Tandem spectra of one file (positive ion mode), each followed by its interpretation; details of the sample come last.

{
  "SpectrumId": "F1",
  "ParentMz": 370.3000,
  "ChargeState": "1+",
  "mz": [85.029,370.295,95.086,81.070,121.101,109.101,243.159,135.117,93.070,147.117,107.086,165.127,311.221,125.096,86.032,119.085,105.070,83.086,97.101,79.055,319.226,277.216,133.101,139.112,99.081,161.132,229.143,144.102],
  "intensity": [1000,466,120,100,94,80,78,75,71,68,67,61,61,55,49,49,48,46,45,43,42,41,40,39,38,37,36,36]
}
Fragments with one fitting formula: 147.117 C11H15+, 135.117 C10H15+, 109.101 C8H13+, 107.086 C8H11+, 95.086 C7H11+, 93.070 C7H9+, 85.029 C4H5O2+, 81.070 C6H9+. Formula: undetermined. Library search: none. Retention 4.9 min.

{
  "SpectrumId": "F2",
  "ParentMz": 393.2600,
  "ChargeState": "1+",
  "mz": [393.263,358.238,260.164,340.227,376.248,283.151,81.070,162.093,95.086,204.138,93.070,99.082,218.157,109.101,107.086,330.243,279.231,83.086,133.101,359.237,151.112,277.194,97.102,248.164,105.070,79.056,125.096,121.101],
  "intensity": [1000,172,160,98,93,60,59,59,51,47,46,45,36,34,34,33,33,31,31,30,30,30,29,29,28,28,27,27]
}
Tentative composition C21H38NaO5+. A better scan would help confirm this. Retention 4.9 min.

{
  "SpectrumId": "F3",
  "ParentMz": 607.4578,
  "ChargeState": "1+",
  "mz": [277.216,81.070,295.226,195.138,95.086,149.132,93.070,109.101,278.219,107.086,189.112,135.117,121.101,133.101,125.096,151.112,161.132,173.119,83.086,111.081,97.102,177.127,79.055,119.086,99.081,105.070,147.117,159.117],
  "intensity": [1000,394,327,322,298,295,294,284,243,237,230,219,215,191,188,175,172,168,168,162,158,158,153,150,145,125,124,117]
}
Candidate ion formulas, none certain: C36H63O7+ (score 0.58, explains 91%). If right, neutral C36H62O7, [M+H]+. If C36H63O7+: assigned ions: 295.226 C18H31O3+, 277.216 C18H29O2+, 195.138 C12H19O2+, 189.112 C9H17O4+, 177.127 C12H17O+, 161.132 C12H17+, 159.117 C12H15+, 151.112 C10H15O+, 149.132 C11H17+, 147.117 C11H15+, 135.117 C10H15+, 119.086 C9H11+, 111.081 C7H11O+, 109.101 C8H13+, 107.086 C8H11+, 105.070 C8H9+, 99.081 C6H11O+, 97.102 C7H13+, 95.086 C7H11+, 93.070 C7H9+, 83.086 C6H11+, 81.070 C6H9+, 79.055 C6H7+. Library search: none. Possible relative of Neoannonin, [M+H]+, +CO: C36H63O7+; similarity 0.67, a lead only. Retention 4.9 min.

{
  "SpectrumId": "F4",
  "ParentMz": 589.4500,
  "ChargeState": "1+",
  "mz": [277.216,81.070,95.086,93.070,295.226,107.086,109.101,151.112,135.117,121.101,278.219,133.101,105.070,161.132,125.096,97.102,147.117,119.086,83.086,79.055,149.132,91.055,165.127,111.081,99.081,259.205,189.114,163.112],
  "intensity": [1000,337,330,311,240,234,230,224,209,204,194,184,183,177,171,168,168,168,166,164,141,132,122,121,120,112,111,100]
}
Fragments with one fitting formula: 161.132 C12H17+, 149.132 C11H17+, 147.117 C11H15+, 135.117 C10H15+, 119.086 C9H11+, 111.081 C7H11O+, 109.101 C8H13+, 107.086 C8H11+, 105.070 C8H9+, 99.081 C6H11O+, 97.102 C7H13+, 95.086 C7H11+, 93.070 C7H9+, 91.055 C7H7+, 83.086 C6H11+, 81.070 C6H9+, 79.055 C6H7+. Candidate ion formulas, none certain: C33H65O6S+ (score 0.09, explains 95%). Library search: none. Retention 4.9 min.

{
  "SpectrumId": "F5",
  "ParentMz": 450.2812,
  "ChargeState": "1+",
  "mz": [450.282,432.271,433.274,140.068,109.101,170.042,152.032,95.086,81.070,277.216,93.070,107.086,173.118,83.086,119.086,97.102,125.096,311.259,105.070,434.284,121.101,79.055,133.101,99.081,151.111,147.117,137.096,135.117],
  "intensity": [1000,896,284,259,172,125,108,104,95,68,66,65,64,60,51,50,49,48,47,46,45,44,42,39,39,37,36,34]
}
Tentative composition C23H41NNaO6+. This ion alone may not settle the call. Estimated probability 0.61. Retention 4.9 min.
Assigned peaks: 79.055: C6H7+ | 81.070: C6H9+ | 83.086: C6H11+ | 93.070: C7H9+ | 95.086: C7H11+ | 97.102: C7H13+ | 99.081: C6H11O+ | 105.070: C8H9+ | 107.086: C8H11+ | 109.101: C8H13+ | 119.086: C9H11+ | 137.096: C9H13O+ | 140.068: C5H11NNaO2+ | 147.117: C11H15+ | 151.111: C10H15O+ | 152.032: C5H7NNaO3+ | 170.042: C5H9NNaO4+ | 173.118: C9H17O3+ | 277.216: C18H29O2+ | 311.259: C19H35O3+ | 432.271: C23H39NNaO5+ (H2O lost) | 450.282: precursor

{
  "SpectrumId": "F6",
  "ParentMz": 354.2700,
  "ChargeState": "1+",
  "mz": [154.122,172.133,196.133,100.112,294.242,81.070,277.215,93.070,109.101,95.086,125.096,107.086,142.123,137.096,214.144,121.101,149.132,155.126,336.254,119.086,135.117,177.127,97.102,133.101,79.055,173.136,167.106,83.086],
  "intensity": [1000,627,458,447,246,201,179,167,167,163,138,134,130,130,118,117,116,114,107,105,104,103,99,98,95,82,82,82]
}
Fragments with one fitting formula: 149.132 C11H17+, 135.117 C10H15+, 119.086 C9H11+, 109.101 C8H13+, 107.086 C8H11+, 100.112 C6H14N+, 97.102 C7H13+, 95.086 C7H11+, 93.070 C7H9+, 83.086 C6H11+, 81.070 C6H9+, 79.055 C6H7+. Formula: undetermined. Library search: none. Retention 4.9 min.

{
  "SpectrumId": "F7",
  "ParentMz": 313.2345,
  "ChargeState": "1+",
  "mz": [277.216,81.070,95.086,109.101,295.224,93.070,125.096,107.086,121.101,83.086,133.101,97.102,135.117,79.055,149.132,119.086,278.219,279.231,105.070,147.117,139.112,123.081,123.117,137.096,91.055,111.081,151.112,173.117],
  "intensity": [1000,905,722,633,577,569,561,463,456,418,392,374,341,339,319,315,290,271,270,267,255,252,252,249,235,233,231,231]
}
Neutral losses: H2O to 295.224. Fragments with one fitting formula: 111.081 C7H11O+, 109.101 C8H13+, 107.086 C8H11+, 105.070 C8H9+, 97.102 C7H13+, 95.086 C7H11+, 93.070 C7H9+, 91.055 C7H7+, 83.086 C6H11+, 81.070 C6H9+, 79.055 C6H7+. Possible markers: 91.055 (benzyl or tropylium). Formula: undetermined. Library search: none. Retention 4.9 min.

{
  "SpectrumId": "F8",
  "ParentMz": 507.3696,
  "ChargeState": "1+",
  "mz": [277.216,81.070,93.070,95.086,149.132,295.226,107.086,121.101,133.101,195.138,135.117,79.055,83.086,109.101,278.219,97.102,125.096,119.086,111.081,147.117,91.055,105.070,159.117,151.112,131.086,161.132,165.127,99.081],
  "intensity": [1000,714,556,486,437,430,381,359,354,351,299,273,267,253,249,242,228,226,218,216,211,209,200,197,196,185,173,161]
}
C30H51O6+; most likely C30H50O6 as [M+H]+. No structure assigned. Estimated probability 0.71. Retention 4.9 min.
Assigned peaks: 79.055: C6H7+ | 81.070: C6H9+ | 83.086: C6H11+ | 91.055: C7H7+ | 93.070: C7H9+ | 95.086: C7H11+ | 97.102: C7H13+ | 99.081: C6H11O+ | 105.070: C8H9+ | 107.086: C8H11+ | 109.101: C8H13+ | 111.081: C7H11O+ | 119.086: C9H11+ | 131.086: C10H11+ | 135.117: C10H15+ | 147.117: C11H15+ | 149.132: C11H17+ | 151.112: C10H15O+ | 159.117: C12H15+ | 161.132: C12H17+ | 165.127: C11H17O+ | 195.138: C12H19O2+ | 277.216: C18H29O2+ | 295.226: C18H31O3+

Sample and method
Species named by the depositors: Homo sapiens
Mass spectrometer: Q Exactive
Preparation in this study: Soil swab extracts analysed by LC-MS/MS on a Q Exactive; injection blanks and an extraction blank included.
Health: post rupture
Material: soil beneath corpse left hip
Setting: pine forest
Treatment: corpse decomposition
Time: 14 days since placement
Data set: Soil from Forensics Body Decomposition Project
Tags: Corpse, Swab, Decomposition
Repository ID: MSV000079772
